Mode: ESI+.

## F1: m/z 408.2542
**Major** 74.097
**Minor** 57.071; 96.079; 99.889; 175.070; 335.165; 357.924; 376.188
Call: Ranked ion formulas (unconfirmed): C26H34NO3+ 0.31. Fragments with one fitting formula: 74.097 C4H12N+, 57.071 C4H9+. Eluted at 12.1 min.

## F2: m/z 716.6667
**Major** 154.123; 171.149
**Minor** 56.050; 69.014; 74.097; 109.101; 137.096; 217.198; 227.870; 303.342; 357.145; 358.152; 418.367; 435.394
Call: Ranked ion formulas (unconfirmed): C45H86N3O3+ 0.52. If right, neutral C45H85N3O3, [M+H]+. Assuming C45H86N3O3+: main product ions: 171.149 C9H19N2O+, 154.123 C9H16NO+, 109.101 C8H13+. Eluted at 12.1 min.

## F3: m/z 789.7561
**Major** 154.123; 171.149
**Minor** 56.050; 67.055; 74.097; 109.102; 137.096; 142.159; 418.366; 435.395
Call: Fragments with one fitting formula: 154.123 C9H16NO+, 109.102 C8H13+, 74.097 C4H12N+. Eluted at 12.1 min.

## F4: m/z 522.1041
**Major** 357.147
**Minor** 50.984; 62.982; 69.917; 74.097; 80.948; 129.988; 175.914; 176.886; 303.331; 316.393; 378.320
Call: Ranked ion formulas (unconfirmed): C24H22ClN3NaO7+ 0.09. Fragments with one fitting formula: 74.097 C4H12N+. Eluted at 12.2 min.

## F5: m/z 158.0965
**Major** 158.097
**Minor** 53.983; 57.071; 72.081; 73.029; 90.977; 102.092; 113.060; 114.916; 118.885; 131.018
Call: The ion is C11H12N+. May be an in-source fragment. Eluted at 12.2 min.

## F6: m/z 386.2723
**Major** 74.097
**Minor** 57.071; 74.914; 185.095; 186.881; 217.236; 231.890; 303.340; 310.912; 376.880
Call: Ranked ion formulas (unconfirmed): C21H40NO3S+ 0.63. If right, neutral C21H39NO3S, [M+H]+. Assuming C21H40NO3S+: fragment formulas: 74.097 C4H12N+, 57.071 C4H9+. Eluted at 12.2 min.

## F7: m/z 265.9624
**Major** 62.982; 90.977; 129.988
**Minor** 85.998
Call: Likely inorganic or metal-containing ion. Estimated probability 0.80. Eluted at 12.3 min.

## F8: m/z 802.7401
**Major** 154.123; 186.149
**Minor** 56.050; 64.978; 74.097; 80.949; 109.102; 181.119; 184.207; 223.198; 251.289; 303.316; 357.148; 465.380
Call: Fragments with one fitting formula: 154.123 C9H16NO+, 74.097 C4H12N+. Eluted at 12.4 min.

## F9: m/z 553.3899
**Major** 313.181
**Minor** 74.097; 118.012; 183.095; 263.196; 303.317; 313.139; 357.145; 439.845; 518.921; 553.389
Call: The ion is C30H58NaO5S+. Another ion of the same compound would help confirm this. Eluted at 12.5 min.

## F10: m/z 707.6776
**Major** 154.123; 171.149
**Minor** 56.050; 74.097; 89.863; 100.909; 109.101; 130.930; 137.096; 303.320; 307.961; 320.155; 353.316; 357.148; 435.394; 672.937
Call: Fragments with one fitting formula: 171.149 C9H19N2O+, 154.123 C9H16NO+, 109.101 C8H13+, 74.097 C4H12N+. Eluted at 12.5 min.

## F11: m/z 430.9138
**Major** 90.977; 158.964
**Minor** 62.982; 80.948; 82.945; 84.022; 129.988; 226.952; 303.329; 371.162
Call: Reads as salt cluster ion (C6H6O12Na7+). Estimated probability 0.84. Eluted at 12.5 min.

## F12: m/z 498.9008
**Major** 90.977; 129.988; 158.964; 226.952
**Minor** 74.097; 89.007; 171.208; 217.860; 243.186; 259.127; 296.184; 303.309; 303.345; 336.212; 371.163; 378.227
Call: Reads as salt cluster ion (C7H3O10F6Na6+). Estimated probability 0.96. Eluted at 12.5 min.

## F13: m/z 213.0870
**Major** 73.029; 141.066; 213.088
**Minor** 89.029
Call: C9H13N2O4+; most likely C9H12N2O4 as [M+H]+. No structure assigned. Estimated probability 0.87. Eluted at 12.6 min.
Peaks:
  73.029 C3H5O2+
  141.066 C6H9N2O2+ loss of C3H4O2
  213.088 C9H13N2O4+ (precursor)

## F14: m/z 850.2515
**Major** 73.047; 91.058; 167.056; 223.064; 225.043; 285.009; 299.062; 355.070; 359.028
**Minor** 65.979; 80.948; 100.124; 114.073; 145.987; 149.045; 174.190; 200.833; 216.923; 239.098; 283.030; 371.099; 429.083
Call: Likely siloxane background ion. Estimated probability 0.95. Eluted at 12.6 min.

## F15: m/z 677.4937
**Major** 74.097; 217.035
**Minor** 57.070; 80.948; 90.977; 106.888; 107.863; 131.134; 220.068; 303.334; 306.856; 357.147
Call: Fragments with one fitting formula: 74.097 C4H12N+, 57.070 C4H9+. Eluted at 12.6 min.

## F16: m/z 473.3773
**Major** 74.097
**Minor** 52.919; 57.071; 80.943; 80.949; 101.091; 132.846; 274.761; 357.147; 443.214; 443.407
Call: Ranked ion formulas (unconfirmed): C26H53N2O3S+ 0.09. Fragments with one fitting formula: 74.097 C4H12N+. Eluted at 12.6 min.

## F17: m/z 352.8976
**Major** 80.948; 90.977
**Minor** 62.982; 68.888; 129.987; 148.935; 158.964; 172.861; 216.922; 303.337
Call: Likely inorganic or metal-containing ion. Estimated probability 0.80. Eluted at 12.7 min.

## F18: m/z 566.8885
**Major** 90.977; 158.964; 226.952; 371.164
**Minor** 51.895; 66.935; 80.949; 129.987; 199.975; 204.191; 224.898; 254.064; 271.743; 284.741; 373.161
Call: Likely inorganic or metal-containing ion. Estimated probability 0.80. Eluted at 12.8 min.

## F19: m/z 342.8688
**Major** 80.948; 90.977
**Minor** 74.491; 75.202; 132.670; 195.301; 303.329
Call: Reads as salt cluster ion (C3H3O6Cl2Na6+). Estimated probability 0.96. Eluted at 12.8 min.

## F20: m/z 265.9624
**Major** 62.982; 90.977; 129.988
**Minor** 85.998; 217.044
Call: Likely inorganic or metal-containing ion. Estimated probability 0.80. Eluted at 12.8 min.

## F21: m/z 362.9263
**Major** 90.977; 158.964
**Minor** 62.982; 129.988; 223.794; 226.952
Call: Reads as salt cluster ion (C5H5O10Na6+). Estimated probability 0.94. Eluted at 12.8 min.

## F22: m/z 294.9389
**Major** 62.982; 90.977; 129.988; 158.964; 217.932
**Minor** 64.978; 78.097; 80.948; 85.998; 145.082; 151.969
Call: Likely inorganic or metal-containing ion. Estimated probability 0.80. Eluted at 12.8 min.

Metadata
Source given for the study: environmental samples
Instrument: Q Exactive HF
Study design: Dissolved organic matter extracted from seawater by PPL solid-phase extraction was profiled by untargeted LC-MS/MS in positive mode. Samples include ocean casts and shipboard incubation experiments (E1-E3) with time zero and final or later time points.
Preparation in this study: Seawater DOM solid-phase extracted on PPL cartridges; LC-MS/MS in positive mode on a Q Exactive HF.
Material: seawater dissolved organic matter
Method: LC-MS/MS positive mode, Q Exactive HF
Setting: incubation experiment E3
Extract: PPL solid-phase extraction
Title: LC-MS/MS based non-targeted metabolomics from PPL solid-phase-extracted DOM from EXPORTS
Keywords: DOM, LC-MS/MS
